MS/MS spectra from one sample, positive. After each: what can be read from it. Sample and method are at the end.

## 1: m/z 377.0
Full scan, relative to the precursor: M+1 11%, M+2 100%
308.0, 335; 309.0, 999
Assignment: Likely inorganic or metal-containing ion. This scan alone may not settle the call. tR 524 s. CE 35.

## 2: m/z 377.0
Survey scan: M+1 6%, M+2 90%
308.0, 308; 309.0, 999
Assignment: Likely inorganic or metal-containing ion. This scan alone may not settle the call. tR 525 s. CE 35.

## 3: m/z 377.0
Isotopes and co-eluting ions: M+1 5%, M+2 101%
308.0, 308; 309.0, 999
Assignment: Likely inorganic or metal-containing ion. This scan alone may not settle the call. tR 527 s. CE 35.

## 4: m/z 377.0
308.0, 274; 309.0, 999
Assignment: Likely inorganic or metal-containing ion. This scan alone may not settle the call. tR 529 s. CE 35.

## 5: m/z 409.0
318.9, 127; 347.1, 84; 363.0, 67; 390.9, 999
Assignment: Likely inorganic or metal-containing ion. tR 544 s. CE 35.

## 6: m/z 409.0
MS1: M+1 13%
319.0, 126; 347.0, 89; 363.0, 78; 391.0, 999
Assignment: Likely inorganic or metal-containing ion. This scan alone may not settle the call. tR 558 s. CE 35.

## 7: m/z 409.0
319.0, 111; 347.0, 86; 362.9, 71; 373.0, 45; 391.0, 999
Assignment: Likely inorganic or metal-containing ion. tR 560 s. CE 35.

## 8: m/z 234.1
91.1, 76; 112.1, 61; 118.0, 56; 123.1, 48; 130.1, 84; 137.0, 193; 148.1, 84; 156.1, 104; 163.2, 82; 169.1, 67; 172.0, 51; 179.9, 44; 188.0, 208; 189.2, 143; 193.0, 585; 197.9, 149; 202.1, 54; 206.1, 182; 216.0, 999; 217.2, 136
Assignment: Tentative composition C8H12NO7+. This ion alone may not settle the call. tR 599 s. CE 35.

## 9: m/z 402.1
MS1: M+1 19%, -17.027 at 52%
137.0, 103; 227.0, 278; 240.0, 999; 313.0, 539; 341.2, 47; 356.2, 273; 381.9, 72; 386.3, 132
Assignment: Likely inorganic or metal-containing ion. tR 601 s. CE 35.

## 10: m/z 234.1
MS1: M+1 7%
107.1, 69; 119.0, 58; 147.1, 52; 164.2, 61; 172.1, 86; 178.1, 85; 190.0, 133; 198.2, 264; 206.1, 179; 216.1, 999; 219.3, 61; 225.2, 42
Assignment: Tentative composition C8H12NO7+. This ion alone may not settle the call. tR 604 s. CE 35.

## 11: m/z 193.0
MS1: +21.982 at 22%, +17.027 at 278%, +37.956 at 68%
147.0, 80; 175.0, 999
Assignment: Composition C6H9O7+; not identified further. This scan alone may not settle the call. tR 605 s. CE 35.

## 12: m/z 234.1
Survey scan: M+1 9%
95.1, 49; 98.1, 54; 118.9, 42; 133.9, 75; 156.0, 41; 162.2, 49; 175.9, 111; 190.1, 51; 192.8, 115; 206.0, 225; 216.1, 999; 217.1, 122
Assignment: Tentative composition C8H12NO7+. This ion alone may not settle the call. tR 606 s. CE 35.

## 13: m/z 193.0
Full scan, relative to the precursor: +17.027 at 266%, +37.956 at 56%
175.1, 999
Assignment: Composition C6H9O7+; not identified further. This scan alone may not settle the call. tR 606 s. CE 35.

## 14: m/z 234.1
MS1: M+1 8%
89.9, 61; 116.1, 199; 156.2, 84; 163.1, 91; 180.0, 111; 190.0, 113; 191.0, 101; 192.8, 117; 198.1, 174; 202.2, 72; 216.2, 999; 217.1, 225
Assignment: Tentative composition C8H12NO7+. This ion alone may not settle the call. tR 607 s. CE 35.

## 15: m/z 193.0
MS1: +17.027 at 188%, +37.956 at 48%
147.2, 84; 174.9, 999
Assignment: Composition C6H9O7+; not identified further. This scan alone may not settle the call. tR 608 s. CE 35.

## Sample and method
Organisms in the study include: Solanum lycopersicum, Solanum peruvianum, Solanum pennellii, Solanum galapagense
MS platform: LTQ-FT (Thermo Fisher Scientific)
Run details: cultivar: LA0372; tissue: fruit; organism: Solanum peruvianum
Title: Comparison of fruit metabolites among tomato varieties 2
